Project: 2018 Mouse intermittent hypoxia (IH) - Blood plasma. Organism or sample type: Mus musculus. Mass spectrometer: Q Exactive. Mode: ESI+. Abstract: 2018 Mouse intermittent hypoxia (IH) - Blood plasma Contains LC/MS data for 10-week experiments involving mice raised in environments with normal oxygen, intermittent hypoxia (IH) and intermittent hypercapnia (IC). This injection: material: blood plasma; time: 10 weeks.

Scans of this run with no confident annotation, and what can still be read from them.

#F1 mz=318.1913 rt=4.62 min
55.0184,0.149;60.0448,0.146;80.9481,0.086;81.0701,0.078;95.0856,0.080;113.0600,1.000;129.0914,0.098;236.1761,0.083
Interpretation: Ion C15H28NO6+, likely [M+NH4]+ of C15H24O6; structure open.
Structure candidates for C15H24O6 [M+NH4]+, most likely first: 2-[2-(2-prop-2-enoyloxypropoxy)propoxy]propyl prop-2-enoate, C=CC(=O)OCC(C)OCC(C)OCC(C)OC(=O)C=C (0.22); C=CC(=O)OCC(C)OCC(C)OC(C)COC(=O)C=C (0.17); C=CC(=O)OC(C)COCC(C)OCC(C)OC(=O)C=C (0.10); 3-[3-(3-prop-2-enoyloxypropoxy)propoxy]propyl prop-2-enoate, C=CC(=O)OCCCOCCCOCCCOC(=O)C=C (0.04); none of these (0.47)
Annotated peaks: 129.0914 C7H13O2+; 113.0600 C6H9O2+; 95.0856 C7H11+; 81.0701 C6H9+; 55.0184 C3H3O+

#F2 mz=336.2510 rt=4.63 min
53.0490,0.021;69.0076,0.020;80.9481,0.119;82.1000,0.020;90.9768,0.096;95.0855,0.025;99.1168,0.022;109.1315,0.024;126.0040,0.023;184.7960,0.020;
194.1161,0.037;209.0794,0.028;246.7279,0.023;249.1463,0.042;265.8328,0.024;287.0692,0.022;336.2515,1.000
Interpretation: Tentative composition C18H35NNaO3+. This ion alone may not settle the call.

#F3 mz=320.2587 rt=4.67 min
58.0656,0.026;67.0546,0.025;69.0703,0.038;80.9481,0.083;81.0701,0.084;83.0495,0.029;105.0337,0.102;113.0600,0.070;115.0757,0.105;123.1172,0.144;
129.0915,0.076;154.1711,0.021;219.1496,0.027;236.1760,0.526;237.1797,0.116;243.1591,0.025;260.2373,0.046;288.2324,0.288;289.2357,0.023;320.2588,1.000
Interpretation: Composition C20H34NO2+; not identified further.
Annotated peaks: 320.2588 C20H34NO2+ precursor; 288.2324 C19H30NO+ loss of CH4O; 260.2373 C18H30N+ loss of C2H4O2; 129.0915 C7H13O2+; 123.1172 C9H15+; 115.0757 C6H11O2+; 113.0600 C6H9O2+; 105.0337 C7H5O+; 83.0495 C5H7O+; 81.0701 C6H9+; 69.0703 C5H9+; 67.0546 C5H7+; 58.0656 C3H8N+

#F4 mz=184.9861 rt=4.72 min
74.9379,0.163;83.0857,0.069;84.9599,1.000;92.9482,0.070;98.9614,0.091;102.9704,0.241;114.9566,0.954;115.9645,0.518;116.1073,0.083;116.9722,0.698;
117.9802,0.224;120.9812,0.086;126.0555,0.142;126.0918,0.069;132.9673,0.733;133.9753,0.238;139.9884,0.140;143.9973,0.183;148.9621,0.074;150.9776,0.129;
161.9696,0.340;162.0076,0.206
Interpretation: Likely inorganic or metal-containing ion.

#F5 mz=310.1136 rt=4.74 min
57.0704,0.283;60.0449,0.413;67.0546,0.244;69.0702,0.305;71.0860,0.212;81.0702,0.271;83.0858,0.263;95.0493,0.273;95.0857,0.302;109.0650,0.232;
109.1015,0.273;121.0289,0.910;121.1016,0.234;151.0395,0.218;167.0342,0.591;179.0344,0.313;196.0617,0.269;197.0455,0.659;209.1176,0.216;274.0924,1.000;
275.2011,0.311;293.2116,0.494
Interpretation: Tentatively N-acetylneuraminate, CC(=O)NC1C(O)CC(O)(C(=O)O)OC1C(O)C(O)CO or a related isomer (C11H19NO9, [M+H]+).
Structure candidates for C11H19NO9 [M+H]+, most likely first: N-acetylneuraminate, CC(=O)NC1C(O)CC(O)(C(=O)O)OC1C(O)C(O)CO (0.38); Aceneuramic acid, CC(=O)NC(C(O)CC(=O)C(=O)O)C(O)C(O)C(O)CO (0.21); CC(=O)NC1C(O)CC(O)(C(=O)O)OC(CO)C(O)C1O (0.06); CC(=O)NC(C(O)C(O)CO)C1OC(O)(C(=O)O)CC1O (0.05); CC(=O)NC1C(O)CC(O)(C(=O)O)OC(C(O)CO)C1O (0.05); none of these (0.25)
Annotated peaks: 274.0924 C11H16NO7+ loss of 2 H2O; 197.0455 C9H9O5+; 196.0617 C9H10NO4+; 179.0344 C9H7O4+; 167.0342 C8H7O4+; 151.0395 C8H7O3+; 121.1016 C9H13+; 121.0289 C7H5O2+; 109.1015 C8H13+; 109.0650 C7H9O+; 95.0857 C7H11+; 95.0493 C6H7O+; 83.0858 C6H11+; 81.0702 C6H9+; 71.0860 C5H11+; 69.0702 C5H9+; 67.0546 C5H7+; 60.0449 C2H6NO+; 57.0704 C4H9+

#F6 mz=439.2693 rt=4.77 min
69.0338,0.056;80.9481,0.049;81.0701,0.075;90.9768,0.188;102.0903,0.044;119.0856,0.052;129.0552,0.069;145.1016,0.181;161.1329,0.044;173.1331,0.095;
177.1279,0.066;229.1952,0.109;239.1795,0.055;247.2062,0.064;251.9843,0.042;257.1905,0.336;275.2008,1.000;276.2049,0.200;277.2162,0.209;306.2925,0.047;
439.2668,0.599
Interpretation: Neutral losses: C6H10O5 to 277.2162. Ranked ion formulas (unconfirmed): C24H39O7+ 0.67. If right, neutral C24H38O7, [M+H]+. Under C24H39O7+: assigned ions: 277.2162 C18H29O2+, 275.2008 C18H27O2+, 257.1905 C18H25O+, 247.2062 C17H27O+, 239.1795 C18H23+, 229.1952 C17H25+, 177.1279 C12H17O+, 173.1331 C13H17+, 161.1329 C12H17+, 145.1016 C11H13+, 129.0552 C6H9O3+, 119.0856 C9H11+, 81.0701 C6H9+, 69.0338 C4H5O+. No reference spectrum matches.

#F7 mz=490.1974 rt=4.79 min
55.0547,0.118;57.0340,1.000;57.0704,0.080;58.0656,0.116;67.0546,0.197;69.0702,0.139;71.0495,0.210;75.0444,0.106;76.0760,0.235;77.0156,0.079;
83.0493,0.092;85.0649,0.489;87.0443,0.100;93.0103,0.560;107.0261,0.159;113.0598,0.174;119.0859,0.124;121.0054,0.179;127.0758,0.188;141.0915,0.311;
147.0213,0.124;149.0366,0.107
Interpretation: By mass alone: 141.0915 C8H13O2+, 127.0758 C7H11O2+, 119.0859 C9H11+, 113.0598 C6H9O2+, 87.0443 C4H7O2+, 85.0649 C5H9O+, 83.0493 C5H7O+, 76.0760 C3H10NO+, 75.0444 C3H7O2+, 71.0495 C4H7O+, 69.0702 C5H9+, 67.0546 C5H7+, 58.0656 C3H8N+, 57.0704 C4H9+, 57.0340 C3H5O+, 55.0547 C4H7+. No formula scored well. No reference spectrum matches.

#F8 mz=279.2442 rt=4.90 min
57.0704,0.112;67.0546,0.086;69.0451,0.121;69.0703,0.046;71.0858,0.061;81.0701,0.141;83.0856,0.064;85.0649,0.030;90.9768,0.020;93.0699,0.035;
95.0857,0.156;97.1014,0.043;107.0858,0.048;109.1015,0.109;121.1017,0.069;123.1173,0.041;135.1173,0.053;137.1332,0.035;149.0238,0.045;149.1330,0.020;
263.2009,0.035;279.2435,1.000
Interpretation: By mass alone: 149.1330 C11H17+, 137.1332 C10H17+, 135.1173 C10H15+, 123.1173 C9H15+, 121.1017 C9H13+, 109.1015 C8H13+, 107.0858 C8H11+, 97.1014 C7H13+, 95.0857 C7H11+, 93.0699 C7H9+, 85.0649 C5H9O+, 83.0856 C6H11+, 81.0701 C6H9+, 71.0858 C5H11+, 69.0703 C5H9+, 69.0451 C3H5N2+, 67.0546 C5H7+, 57.0704 C4H9+. Ranked ion formulas (unconfirmed): C17H31N2O+ 0.17. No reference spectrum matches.

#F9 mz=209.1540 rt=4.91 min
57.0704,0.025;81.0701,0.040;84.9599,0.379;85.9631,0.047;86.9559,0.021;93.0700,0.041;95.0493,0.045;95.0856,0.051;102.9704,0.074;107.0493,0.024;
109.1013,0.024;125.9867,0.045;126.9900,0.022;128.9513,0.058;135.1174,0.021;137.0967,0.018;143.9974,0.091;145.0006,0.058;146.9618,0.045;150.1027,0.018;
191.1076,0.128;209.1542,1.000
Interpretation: Composition C13H21O2+; not identified further. This scan alone may not settle the call.

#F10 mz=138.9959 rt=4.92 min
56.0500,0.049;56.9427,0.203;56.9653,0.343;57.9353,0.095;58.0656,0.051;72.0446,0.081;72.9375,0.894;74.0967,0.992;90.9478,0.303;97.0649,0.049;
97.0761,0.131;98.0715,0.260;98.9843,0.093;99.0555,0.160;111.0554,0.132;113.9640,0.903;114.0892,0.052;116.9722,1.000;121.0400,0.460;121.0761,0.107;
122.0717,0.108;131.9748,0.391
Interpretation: No formula scored well. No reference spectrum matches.

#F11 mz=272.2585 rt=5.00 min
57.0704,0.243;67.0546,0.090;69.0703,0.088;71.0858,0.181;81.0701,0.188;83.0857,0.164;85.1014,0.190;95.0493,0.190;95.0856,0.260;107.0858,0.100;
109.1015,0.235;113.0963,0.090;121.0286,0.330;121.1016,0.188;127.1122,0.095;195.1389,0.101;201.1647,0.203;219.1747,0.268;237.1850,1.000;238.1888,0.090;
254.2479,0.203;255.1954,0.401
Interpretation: Composition C16H34NO2+; not identified further.

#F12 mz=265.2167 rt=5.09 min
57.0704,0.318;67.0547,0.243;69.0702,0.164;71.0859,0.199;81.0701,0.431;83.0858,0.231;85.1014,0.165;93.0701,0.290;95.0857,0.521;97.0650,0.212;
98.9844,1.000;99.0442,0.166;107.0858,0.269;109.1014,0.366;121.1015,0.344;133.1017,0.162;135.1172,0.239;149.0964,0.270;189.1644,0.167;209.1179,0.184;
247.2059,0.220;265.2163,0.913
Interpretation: Composition C17H29O2+; not identified further.
Annotated peaks: 265.2163 C17H29O2+ precursor; 247.2059 C17H27O+ loss of H2O; 189.1644 C14H21+ loss of C3H8O2; 149.0964 C10H13O+; 135.1172 C10H15+; 133.1017 C10H13+; 121.1015 C9H13+; 109.1014 C8H13+; 107.0858 C8H11+; 99.0442 C5H7O2+; 97.0650 C6H9O+; 95.0857 C7H11+; 93.0701 C7H9+; 85.1014 C6H13+; 83.0858 C6H11+; 81.0701 C6H9+; 71.0859 C5H11+; 69.0702 C5H9+; 67.0547 C5H7+; 57.0704 C4H9+

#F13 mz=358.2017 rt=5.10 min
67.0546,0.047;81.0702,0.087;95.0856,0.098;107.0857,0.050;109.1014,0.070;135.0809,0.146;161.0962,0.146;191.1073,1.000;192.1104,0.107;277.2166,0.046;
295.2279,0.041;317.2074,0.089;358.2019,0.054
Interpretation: [M+NH4]+ of C21H24O4; best candidate, uncertain: Bisphenol A diglycidyl ether, CC(C)(c1ccc(OCC2CO2)cc1)c1ccc(OCC2CO2)cc1.
Structure candidates for C21H24O4 [M+NH4]+, most likely first: Bisphenol A diglycidyl ether, CC(C)(c1ccc(OCC2CO2)cc1)c1ccc(OCC2CO2)cc1 (0.50); CC(C)(c1ccc(OCC2CO2)cc1)c1ccc(OC2COC2)cc1 (0.04); none of these (0.46)
Annotated peaks: 358.2019 C21H28NO4+ precursor; 191.1073 C12H15O2+; 161.0962 C11H13O+; 135.0809 C9H11O+; 109.1014 C8H13+; 107.0857 C8H11+; 95.0856 C7H11+; 81.0702 C6H9+; 67.0546 C5H7+

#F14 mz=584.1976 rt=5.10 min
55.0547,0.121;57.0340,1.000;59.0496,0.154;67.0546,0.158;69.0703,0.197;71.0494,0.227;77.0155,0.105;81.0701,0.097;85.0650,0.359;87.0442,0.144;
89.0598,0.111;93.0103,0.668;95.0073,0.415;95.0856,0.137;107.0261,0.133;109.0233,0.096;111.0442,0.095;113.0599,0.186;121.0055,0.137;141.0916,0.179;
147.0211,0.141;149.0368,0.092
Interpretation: By mass alone: 141.0916 C8H13O2+, 113.0599 C6H9O2+, 111.0442 C6H7O2+, 95.0856 C7H11+, 89.0598 C4H9O2+, 87.0442 C4H7O2+, 85.0650 C5H9O+, 81.0701 C6H9+, 71.0494 C4H7O+, 69.0703 C5H9+, 67.0546 C5H7+, 59.0496 C3H7O+, 57.0340 C3H5O+, 55.0547 C4H7+. No formula scored well. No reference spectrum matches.

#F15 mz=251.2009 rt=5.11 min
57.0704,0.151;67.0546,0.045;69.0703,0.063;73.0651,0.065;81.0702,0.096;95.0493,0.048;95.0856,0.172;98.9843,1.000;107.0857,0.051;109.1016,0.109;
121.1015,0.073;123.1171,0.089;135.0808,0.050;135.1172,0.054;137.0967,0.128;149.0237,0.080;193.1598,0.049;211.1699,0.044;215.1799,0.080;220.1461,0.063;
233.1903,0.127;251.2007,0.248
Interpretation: Composition C16H27O2+; not identified further. Some main peaks are unassigned, so the spectrum may be mixed.

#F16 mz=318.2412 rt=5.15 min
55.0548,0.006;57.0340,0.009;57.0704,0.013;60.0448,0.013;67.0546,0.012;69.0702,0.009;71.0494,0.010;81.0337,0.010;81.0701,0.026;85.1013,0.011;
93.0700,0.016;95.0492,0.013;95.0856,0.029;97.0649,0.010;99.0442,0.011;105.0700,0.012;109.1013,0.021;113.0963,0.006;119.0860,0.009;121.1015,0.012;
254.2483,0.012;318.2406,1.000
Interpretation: Tentative composition C18H33NNaO2+. This ion alone may not settle the call.
Annotated peaks: 318.2406 C18H33NNaO2+ precursor; 254.2483 C16H32NO+ loss of C2HNaO; 121.1015 C9H13+; 119.0860 C9H11+; 113.0963 C7H13O+; 109.1013 C8H13+; 105.0700 C8H9+; 99.0442 C5H7O2+; 97.0649 C6H9O+; 95.0856 C7H11+; 95.0492 C6H7O+; 93.0700 C7H9+; 85.1013 C6H13+; 81.0701 C6H9+; 81.0337 C5H5O+; 71.0494 C4H7O+; 69.0702 C5H9+; 67.0546 C5H7+; 60.0448 C2H6NO+; 57.0704 C4H9+; 57.0340 C3H5O+; 55.0548 C4H7+

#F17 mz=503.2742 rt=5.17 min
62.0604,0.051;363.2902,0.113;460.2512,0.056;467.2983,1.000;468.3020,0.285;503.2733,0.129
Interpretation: Neutral losses: HCl to 467.2983. By mass alone: 62.0604 C2H8NO+. No formula scored well. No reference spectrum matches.

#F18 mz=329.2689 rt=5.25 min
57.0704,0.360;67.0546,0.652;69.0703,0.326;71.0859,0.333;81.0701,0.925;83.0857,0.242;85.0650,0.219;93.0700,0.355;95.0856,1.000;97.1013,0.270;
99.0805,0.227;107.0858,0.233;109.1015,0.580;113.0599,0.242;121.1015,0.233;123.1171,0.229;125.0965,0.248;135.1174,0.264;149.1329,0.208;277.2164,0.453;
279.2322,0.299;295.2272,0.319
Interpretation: Ion C19H37O4+, likely [M+H]+ of C19H36O4; structure open.
Annotated peaks: 295.2272 C18H31O3+ loss of CH6O; 279.2322 C18H31O2+ loss of CH6O2; 277.2164 C18H29O2+ loss of CH8O2; 149.1329 C11H17+; 135.1174 C10H15+; 125.0965 C8H13O+; 123.1171 C9H15+; 121.1015 C9H13+; 113.0599 C6H9O2+; 109.1015 C8H13+; 107.0858 C8H11+; 99.0805 C6H11O+; 97.1013 C7H13+; 95.0856 C7H11+; 93.0700 C7H9+; 85.0650 C5H9O+; 83.0857 C6H11+; 81.0701 C6H9+; 71.0859 C5H11+; 69.0703 C5H9+; 67.0546 C5H7+; 57.0704 C4H9+

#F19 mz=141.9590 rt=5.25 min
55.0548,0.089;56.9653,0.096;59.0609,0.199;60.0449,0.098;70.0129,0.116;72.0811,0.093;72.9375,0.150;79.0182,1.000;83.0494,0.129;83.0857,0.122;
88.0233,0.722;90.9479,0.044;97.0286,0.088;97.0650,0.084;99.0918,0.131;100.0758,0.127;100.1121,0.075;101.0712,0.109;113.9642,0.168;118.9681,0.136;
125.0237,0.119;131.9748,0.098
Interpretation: Neutral losses: CO to 113.9642. No formula scored well. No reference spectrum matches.

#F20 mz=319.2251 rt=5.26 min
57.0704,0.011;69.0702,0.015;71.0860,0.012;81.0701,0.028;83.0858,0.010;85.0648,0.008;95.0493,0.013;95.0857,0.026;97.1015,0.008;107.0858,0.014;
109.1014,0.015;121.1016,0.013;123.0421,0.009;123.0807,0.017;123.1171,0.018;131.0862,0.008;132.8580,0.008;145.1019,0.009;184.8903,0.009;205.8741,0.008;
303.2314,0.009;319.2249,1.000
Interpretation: Tentative composition C18H32NaO3+. This ion alone may not settle the call.
Annotated peaks: 319.2249 C18H32NaO3+ precursor; 145.1019 C11H13+; 131.0862 C10H11+; 123.1171 C9H15+; 123.0807 C8H11O+; 123.0421 C5H8NaO2+; 121.1016 C9H13+; 109.1014 C8H13+; 107.0858 C8H11+; 97.1015 C7H13+; 95.0857 C7H11+; 95.0493 C6H7O+; 85.0648 C5H9O+; 83.0858 C6H11+; 81.0701 C6H9+; 71.0860 C5H11+; 69.0702 C5H9+; 57.0704 C4H9+

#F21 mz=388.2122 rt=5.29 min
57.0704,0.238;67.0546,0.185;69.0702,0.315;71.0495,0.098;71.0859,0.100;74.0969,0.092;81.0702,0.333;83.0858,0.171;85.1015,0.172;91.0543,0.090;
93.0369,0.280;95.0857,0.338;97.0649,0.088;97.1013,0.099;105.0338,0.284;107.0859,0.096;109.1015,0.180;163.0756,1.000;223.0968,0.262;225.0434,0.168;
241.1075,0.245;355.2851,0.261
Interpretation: Tentative composition C22H30NO5+.
Annotated peaks: 241.1075 C12H17O5+; 223.0968 C12H15O4+; 163.0756 C10H11O2+; 109.1015 C8H13+; 107.0859 C8H11+; 105.0338 C7H5O+; 97.1013 C7H13+; 97.0649 C6H9O+; 95.0857 C7H11+; 91.0543 C7H7+; 85.1015 C6H13+; 83.0858 C6H11+; 81.0702 C6H9+; 74.0969 C4H12N+; 71.0859 C5H11+; 71.0495 C4H7O+; 69.0702 C5H9+; 67.0546 C5H7+; 57.0704 C4H9+

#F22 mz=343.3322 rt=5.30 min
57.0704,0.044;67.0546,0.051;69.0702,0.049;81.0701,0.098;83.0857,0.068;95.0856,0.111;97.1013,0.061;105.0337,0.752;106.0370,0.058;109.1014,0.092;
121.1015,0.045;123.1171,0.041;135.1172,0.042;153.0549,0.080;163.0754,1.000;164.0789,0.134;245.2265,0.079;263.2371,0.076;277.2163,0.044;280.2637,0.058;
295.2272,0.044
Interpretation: Ranked ion formulas (unconfirmed): C20H43N2O2+ 0.54. If right, neutral C20H42N2O2, [M+H]+. Under C20H43N2O2+: fragment formulas: 280.2637 C18H34NO+, 135.1172 C10H15+, 123.1171 C9H15+, 121.1015 C9H13+, 109.1014 C8H13+, 97.1013 C7H13+, 95.0856 C7H11+, 83.0857 C6H11+, 81.0701 C6H9+, 69.0702 C5H9+, 67.0546 C5H7+, 57.0704 C4H9+. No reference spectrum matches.
